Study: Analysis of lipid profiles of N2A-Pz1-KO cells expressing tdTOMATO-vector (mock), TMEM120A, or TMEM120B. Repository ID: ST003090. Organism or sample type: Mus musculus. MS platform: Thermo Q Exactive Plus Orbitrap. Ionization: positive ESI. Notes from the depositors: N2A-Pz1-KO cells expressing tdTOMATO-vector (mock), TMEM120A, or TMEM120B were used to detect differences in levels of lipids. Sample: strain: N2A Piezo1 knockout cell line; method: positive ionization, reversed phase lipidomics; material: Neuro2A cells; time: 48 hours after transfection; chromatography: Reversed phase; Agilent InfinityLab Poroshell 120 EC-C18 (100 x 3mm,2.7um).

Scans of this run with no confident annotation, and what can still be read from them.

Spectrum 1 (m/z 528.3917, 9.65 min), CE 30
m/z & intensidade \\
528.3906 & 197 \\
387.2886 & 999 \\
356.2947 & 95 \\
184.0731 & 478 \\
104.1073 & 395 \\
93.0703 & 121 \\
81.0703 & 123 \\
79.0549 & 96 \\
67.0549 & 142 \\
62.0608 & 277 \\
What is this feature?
Fragments with one fitting formula: 104.1073 C5H14NO+, 93.0703 C7H9+, 81.0703 C6H9+, 79.0549 C6H7+. Commonly read as 104.1073 (choline), though other structures fit. The spectrum may be mixed.

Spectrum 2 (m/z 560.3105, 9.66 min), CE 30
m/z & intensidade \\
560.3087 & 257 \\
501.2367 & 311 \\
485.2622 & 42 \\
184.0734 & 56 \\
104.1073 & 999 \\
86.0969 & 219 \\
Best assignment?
Likely the lipid LPC 18:1 (C26H52NO7P, [M+K]+). Estimated probability 0.89.
Assigned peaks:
86.0969 = C5H12N+
104.1073 = C5H14NO+
560.3087 = precursor

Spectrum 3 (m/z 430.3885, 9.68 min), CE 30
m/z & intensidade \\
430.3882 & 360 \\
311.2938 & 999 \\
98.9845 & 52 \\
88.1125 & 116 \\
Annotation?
Composition C25H52NO4+; not identified further.

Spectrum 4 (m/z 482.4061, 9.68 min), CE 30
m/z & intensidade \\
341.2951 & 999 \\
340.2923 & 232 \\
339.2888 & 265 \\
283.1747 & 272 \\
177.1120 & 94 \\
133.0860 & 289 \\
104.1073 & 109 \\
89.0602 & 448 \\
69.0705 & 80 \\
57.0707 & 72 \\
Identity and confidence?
Composition C25H56NO7+; not identified further. Much of the strong signal is not assigned to this ion. The spectrum may be mixed.

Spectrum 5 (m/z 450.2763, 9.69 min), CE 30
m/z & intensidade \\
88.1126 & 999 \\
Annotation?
Fragments with one fitting formula: 88.1126 C5H14N+. Tentative formulas, best first: C25H41NO4P+ 0.41.

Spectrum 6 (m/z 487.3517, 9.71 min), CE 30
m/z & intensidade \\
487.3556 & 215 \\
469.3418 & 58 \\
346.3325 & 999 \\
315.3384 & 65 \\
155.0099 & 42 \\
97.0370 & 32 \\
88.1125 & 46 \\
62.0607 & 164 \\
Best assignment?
Tentative formulas, best first: C29H47N2O4+ 0.62. If C29H47N2O4+: peaks explained: 155.0099 C5H3N2O4+, 88.1125 C5H14N+, 62.0607 C2H8NO+.

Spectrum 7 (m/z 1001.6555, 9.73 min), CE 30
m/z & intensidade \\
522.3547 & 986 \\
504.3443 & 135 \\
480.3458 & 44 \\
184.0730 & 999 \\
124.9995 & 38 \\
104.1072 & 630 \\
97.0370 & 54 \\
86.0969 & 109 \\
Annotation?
Fragments with one fitting formula: 104.1072 C5H14NO+, 86.0969 C5H12N+. Commonly read as 104.1072 (choline), though other structures fit.

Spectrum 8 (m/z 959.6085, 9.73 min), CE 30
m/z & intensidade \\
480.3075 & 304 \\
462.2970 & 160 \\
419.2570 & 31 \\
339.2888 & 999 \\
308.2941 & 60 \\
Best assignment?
Best ion formula, uncertain: C46H93N2O14P2+.
